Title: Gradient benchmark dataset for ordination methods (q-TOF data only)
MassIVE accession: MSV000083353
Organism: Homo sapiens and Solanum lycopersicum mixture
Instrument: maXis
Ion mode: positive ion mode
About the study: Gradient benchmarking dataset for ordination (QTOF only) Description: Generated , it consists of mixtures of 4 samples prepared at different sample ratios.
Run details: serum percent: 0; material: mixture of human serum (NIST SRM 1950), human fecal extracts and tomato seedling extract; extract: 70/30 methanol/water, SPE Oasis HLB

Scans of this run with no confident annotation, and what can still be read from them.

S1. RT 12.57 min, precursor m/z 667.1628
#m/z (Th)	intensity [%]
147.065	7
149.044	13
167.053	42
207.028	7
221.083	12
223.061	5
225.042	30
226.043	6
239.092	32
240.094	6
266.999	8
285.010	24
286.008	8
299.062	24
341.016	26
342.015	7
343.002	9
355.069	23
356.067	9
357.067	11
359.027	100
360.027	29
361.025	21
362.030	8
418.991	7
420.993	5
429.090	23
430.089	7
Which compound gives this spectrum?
Reads as siloxane background ion. Confidence 0.95.

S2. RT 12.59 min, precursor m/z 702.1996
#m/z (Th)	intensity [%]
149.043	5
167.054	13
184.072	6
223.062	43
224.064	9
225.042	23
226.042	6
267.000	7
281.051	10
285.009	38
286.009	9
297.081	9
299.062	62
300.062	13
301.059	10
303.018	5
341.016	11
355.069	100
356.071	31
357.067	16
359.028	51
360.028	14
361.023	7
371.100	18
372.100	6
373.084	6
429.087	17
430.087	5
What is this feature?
Reads as siloxane background ion. Confidence 0.95.

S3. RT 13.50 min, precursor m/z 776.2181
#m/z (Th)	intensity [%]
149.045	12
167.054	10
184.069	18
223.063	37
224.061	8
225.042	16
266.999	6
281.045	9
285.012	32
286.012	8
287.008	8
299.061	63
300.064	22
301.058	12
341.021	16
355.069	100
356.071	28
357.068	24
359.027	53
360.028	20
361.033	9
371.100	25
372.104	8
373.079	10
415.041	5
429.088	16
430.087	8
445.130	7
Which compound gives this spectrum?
Reads as siloxane background ion. Confidence 0.95.

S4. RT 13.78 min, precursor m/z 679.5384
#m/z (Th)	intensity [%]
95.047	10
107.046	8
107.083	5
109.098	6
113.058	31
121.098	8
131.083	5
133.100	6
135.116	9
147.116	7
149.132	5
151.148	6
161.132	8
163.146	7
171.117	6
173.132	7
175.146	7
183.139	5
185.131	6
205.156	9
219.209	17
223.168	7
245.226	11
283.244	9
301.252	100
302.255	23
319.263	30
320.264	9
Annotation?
Tentatively the lipid PE-Cer 34:0;O3 (C36H75N2O7P, [M+H]+). A better scan would help confirm this. Confidence 0.57.
Assigned peaks: 283.244 C21H31+ | 245.226 C18H29+ | 223.168 C14H23O2+ | 219.209 C16H27+ | 205.156 C9H21N2O3+ | 185.131 C14H17+ | 183.139 C11H19O2+ | 175.146 C13H19+ | 173.132 C13H17+ | 171.117 C13H15+ | 163.146 C12H19+ | 161.132 C12H17+ | 151.148 C11H19+ | 149.132 C11H17+ | 147.116 C11H15+ | 135.116 C10H15+ | 133.100 C10H13+ | 131.083 C5H11N2O2+ | 121.098 C4H13N2O2+ | 113.058 C6H9O2+ | 107.083 C3H11N2O2+ | 107.046 C2H7N2O3+

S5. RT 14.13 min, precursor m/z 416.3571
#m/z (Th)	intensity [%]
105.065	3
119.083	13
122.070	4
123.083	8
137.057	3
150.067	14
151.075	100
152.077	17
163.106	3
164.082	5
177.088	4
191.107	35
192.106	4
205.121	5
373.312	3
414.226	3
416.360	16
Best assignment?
Best ion formula, uncertain: C27H46NO2+. A better scan would help confirm this. Confidence 0.60.
Assigned peaks: 205.121 C13H17O2+ | 191.107 C12H15O2+ | 151.075 C9H11O2+

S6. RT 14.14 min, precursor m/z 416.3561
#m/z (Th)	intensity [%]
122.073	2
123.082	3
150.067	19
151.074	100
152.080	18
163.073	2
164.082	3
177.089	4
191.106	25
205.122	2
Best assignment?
Best ion formula, uncertain: C27H46NO2+. A better scan would help confirm this. Confidence 0.57.
Assigned peaks: 191.106 C12H15O2+ | 177.089 C11H13O2+ | 151.074 C9H11O2+

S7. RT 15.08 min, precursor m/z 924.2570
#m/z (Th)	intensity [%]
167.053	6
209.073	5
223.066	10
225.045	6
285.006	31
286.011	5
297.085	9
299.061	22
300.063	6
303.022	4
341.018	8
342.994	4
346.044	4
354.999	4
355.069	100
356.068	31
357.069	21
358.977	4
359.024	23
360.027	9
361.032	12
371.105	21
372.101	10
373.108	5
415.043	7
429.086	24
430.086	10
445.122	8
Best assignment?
Reads as siloxane background ion. Confidence 0.95.

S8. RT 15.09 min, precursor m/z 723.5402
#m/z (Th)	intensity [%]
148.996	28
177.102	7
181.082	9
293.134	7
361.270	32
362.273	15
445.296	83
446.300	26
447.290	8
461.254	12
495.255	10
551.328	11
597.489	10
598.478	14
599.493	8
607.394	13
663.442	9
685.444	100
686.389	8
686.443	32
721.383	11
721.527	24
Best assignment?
Best ion formula, uncertain: C40H76NaO9+. Another ion of the same compound would help confirm this.
